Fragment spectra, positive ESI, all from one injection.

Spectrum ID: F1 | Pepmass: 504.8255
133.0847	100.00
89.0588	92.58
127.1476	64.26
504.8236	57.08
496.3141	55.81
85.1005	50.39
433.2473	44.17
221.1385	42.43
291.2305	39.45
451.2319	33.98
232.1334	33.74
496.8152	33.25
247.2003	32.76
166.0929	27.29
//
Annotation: Fragments with one fitting formula: 127.1476 C9H19+, 89.0588 C4H9O2+, 85.1005 C6H13+. Possible markers: 89.0588 (polyethylene glycol unit). tR 380 s.

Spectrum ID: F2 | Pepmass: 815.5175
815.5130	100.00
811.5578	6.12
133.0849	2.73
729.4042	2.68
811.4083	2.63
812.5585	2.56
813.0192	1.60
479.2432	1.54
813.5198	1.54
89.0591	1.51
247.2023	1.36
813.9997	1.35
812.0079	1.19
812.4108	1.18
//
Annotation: Ion formula probably C41H76NaO14+. Another ion of the same compound would help confirm this. tR 383 s.

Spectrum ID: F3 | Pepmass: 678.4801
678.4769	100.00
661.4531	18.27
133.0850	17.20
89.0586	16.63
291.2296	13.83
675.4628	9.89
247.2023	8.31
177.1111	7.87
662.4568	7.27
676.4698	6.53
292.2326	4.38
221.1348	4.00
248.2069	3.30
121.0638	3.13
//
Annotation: Neutral losses: NH3 to 661.4531. Fragment formulas: 661.4531 C35H65O11+, 291.2296 C19H31O2+, 133.0850 C6H13O3+, 89.0586 C4H9O2+. C35H68NO11+; most likely C35H64O11 as [M+NH4]+. No structure assigned. tR 384 s.
Candidates for C35H64O11 [M+NH4]+, with the chance of each: CCCCCCCCCc1ccc(OCCOCCOCCOCCOCCOCCOCCOCCOCCOCCO)cc1, p=0.27; CCCCCCC(C)(C)c1ccc(OCCOCCOCCOCCOCCOCCOCCOCCOCCOCCO)cc1, p=0.16; CC(C)CC(C)CC(C)c1ccc(OCCOCCOCCOCCOCCOCCOCCOCCOCCOCCO)cc1, p=0.04; not listed, p=0.53

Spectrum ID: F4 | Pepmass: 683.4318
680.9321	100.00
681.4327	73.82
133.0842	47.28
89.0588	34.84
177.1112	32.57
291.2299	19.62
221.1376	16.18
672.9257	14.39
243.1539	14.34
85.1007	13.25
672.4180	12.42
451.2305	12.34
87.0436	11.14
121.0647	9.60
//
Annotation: Ion formula probably C35H64NaO11+. This scan alone may not settle the call. tR 376 s.

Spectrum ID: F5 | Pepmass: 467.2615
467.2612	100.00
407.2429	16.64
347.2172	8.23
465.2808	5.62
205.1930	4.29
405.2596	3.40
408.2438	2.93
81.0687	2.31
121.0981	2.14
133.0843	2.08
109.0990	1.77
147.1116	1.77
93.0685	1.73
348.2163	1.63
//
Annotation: Fragments: 407.2429 C23H35O6+, 347.2172 C19H32NaO4+. Ion formula probably C23H40NaO8+. tR 383 s.

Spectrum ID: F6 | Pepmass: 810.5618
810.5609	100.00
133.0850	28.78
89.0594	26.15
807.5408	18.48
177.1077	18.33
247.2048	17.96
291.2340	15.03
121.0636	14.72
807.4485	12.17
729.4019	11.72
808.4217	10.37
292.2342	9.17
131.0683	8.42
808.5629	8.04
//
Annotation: Ion formula probably C41H80NO14+. This scan alone may not settle the call. tR 383 s.

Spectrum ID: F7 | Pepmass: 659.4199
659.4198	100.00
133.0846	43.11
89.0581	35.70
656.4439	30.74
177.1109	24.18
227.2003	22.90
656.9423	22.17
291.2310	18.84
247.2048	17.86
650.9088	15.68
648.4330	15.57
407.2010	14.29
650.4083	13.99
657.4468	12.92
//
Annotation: Not annotated. tR 377 s.

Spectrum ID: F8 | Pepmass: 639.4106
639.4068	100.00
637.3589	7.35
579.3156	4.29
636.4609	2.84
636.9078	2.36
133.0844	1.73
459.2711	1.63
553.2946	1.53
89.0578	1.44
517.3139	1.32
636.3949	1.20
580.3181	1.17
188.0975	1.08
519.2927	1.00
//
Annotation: Ion formula probably C35H59O10+. This scan alone may not settle the call. tR 385 s.

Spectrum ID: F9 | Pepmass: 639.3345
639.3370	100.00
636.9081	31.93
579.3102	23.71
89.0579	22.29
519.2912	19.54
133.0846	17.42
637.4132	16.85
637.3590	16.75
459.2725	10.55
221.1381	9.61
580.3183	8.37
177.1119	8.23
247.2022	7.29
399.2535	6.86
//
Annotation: Neutral losses: C2H4O2 to 579.3102, C6H12O6 to 459.2725. Ion formula probably C31H52NaO12+. This scan alone may not settle the call. tR 381 s.

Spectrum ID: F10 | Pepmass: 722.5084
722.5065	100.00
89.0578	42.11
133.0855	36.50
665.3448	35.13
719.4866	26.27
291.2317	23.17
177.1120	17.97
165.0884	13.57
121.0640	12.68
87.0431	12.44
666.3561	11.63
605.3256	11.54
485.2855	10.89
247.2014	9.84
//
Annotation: Main product ions: 291.2317 C19H31O2+, 133.0855 C6H13O3+, 121.0640 C8H9O+, 87.0431 C4H7O2+. Ion formula probably C37H72NO12+. tR 384 s.

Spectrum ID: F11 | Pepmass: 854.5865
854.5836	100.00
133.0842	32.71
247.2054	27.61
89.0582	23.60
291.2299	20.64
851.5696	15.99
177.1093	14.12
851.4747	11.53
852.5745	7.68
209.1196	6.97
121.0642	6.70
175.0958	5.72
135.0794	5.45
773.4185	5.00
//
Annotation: Ion formula probably C43H84NO15+. This scan alone may not settle the call. tR 382 s.

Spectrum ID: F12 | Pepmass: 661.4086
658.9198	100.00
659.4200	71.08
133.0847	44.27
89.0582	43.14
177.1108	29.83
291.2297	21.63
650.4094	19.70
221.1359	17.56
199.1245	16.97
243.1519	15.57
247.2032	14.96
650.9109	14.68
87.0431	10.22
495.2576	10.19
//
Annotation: Fragments with one fitting formula: 87.0431 C4H7O2+. tR 377 s.

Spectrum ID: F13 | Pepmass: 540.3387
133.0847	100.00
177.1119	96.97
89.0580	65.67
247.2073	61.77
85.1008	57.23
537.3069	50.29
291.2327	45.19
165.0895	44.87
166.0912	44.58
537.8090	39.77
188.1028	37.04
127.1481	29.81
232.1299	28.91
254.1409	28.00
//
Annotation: Fragments with one fitting formula: 127.1481 C9H19+, 85.1008 C6H13+. tR 379 s.

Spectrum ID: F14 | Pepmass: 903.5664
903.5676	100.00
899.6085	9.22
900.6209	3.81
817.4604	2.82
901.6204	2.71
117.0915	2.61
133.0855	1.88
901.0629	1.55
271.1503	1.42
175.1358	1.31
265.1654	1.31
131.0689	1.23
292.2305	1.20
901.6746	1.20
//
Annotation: Ion formula probably C45H84NaO16+. Another ion of the same compound would help confirm this. tR 381 s.

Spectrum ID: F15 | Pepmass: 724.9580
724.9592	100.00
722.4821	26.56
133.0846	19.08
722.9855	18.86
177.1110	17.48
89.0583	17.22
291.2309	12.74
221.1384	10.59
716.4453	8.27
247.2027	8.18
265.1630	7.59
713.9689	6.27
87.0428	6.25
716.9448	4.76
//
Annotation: Unknown. tR 375 s.

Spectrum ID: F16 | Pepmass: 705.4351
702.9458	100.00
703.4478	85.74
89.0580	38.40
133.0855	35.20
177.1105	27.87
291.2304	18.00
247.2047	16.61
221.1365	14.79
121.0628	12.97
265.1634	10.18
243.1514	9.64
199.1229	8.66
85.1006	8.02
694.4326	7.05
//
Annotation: Fragments with one fitting formula: 85.1006 C6H13+. tR 376 s.

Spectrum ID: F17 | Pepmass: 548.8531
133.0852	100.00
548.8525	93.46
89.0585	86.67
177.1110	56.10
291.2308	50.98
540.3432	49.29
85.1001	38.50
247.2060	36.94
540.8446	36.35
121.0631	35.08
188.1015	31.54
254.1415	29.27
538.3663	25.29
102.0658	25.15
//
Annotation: Fragments with one fitting formula: 102.0658 C3H8N3O+, 85.1001 C6H13+. tR 380 s.

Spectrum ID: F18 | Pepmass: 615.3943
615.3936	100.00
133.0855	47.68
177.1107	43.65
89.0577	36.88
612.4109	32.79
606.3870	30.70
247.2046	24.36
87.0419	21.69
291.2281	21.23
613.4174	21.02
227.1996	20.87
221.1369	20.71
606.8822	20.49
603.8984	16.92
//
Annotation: Ion formula probably C29H59O13+. This scan alone may not settle the call. tR 379 s.

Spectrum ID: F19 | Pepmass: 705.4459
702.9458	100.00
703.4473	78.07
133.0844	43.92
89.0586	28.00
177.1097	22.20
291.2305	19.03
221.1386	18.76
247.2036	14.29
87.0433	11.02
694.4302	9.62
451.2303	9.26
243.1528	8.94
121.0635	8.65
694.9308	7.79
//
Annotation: Fragments with one fitting formula: 89.0586 C4H9O2+, 87.0433 C4H7O2+. Possible markers: 89.0586 (polyethylene glycol unit). tR 375 s.

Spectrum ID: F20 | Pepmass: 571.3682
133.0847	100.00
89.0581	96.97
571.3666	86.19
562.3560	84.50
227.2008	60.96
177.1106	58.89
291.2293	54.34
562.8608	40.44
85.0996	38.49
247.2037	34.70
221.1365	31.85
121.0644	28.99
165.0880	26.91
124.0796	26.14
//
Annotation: Ion formula C27H55O12+; adduct and structure open. This scan alone may not settle the call. tR 379 s.

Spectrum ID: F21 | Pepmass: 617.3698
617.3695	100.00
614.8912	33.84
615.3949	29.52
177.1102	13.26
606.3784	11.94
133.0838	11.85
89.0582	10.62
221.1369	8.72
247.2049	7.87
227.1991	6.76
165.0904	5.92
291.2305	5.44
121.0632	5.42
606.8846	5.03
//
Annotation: Not annotated. tR 378 s.

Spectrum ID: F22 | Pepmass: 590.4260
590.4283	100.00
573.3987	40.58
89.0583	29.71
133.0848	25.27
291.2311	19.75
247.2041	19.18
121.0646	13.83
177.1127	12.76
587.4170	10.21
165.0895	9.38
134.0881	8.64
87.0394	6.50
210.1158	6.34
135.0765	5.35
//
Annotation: Neutral losses: NH3 to 573.3987. Main product ions: 573.3987 C31H57O9+, 291.2311 C19H31O2+, 247.2041 C17H27O+, 121.0646 C8H9O+. [M+NH4]+ of C31H56O9, probably CCCCCCCCCc1ccc(OCCOCCOCCOCCOCCOCCOCCOCCO)cc1. Likely class: Phenol ethers. tR 387 s.
Candidates for C31H56O9 [M+NH4]+, with the chance of each: CCCCCCCCCc1ccc(OCCOCCOCCOCCOCCOCCOCCOCCO)cc1, p=0.71; not listed, p=0.29

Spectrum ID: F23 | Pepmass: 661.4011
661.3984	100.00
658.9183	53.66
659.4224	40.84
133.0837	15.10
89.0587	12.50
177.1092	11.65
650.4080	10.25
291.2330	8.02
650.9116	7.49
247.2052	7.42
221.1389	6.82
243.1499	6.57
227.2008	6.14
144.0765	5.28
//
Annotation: Peaks explained: 291.2330 C19H31O2+, 247.2052 C17H27O+, 227.2008 C14H27O2+, 221.1389 C10H21O5+, 89.0587 C4H9O2+. Ion formula probably C30H61O15+. tR 377 s.

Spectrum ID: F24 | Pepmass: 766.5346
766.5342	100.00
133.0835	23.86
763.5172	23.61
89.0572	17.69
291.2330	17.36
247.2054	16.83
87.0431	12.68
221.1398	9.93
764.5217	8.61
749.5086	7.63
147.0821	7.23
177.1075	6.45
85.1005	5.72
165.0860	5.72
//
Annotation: Neutral losses: NH3 to 749.5086. Ion formula probably C39H76NO13+. This scan alone may not settle the call. tR 384 s.

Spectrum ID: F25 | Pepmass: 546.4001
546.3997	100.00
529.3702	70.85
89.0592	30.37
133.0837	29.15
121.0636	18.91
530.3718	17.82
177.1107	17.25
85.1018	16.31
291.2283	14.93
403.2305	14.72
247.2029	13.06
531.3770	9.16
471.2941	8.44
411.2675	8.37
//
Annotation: C29H56NO8+; most likely C29H52O8 as [M+NH4]+. No structure assigned. This scan alone may not settle the call. tR 387 s.
Candidates for C29H52O8 [M+NH4]+, with the chance of each: CCCCCCCCCc1ccc(OCCOCCOCCOCCOCCOCCOCCO)cc1, p=0.39; CCCCCCCCCc1ccccc1OCCOCCOCCOCCOCCOCCOCCO, p=0.06; not listed, p=0.55

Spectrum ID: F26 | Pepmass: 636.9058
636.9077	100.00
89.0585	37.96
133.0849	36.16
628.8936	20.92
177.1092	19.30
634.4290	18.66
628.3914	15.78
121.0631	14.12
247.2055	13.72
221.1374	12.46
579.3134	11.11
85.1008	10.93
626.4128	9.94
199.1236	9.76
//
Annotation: Fragments with one fitting formula: 85.1008 C6H13+. tR 378 s.

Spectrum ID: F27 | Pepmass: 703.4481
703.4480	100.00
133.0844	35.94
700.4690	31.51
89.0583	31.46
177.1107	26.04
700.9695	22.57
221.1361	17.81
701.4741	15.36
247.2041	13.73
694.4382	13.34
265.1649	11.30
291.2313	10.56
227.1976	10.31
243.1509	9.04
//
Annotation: Unassigned. tR 377 s.

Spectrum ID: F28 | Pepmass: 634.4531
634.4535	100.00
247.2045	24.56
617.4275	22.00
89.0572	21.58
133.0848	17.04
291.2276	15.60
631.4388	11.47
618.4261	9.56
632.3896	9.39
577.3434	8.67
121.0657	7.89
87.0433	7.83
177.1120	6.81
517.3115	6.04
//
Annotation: Neutral losses: NH3 to 617.4275. Ion formula C33H64NO10+; adduct and structure open. This scan alone may not settle the call. tR 385 s.

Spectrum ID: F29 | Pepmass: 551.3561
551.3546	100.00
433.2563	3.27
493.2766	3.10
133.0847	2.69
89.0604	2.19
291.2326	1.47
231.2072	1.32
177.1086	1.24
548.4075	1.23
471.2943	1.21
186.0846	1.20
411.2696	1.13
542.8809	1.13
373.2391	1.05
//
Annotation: C29H52NaO8+; most likely C29H52O8 as [M+Na]+. No structure assigned. Another ion of the same compound would help confirm this. tR 387 s.

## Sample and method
Sample origin: Homo sapiens
Mass spectrometer: maXis impact HD
Study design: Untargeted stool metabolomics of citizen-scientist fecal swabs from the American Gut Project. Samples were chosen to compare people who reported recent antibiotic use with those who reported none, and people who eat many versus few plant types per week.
Extract: 90% ethanol-water
Method: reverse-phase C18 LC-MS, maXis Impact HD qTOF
Material: stool (fecal swab)
Project: American Gut Phase 1 - Metabolomics
Accession: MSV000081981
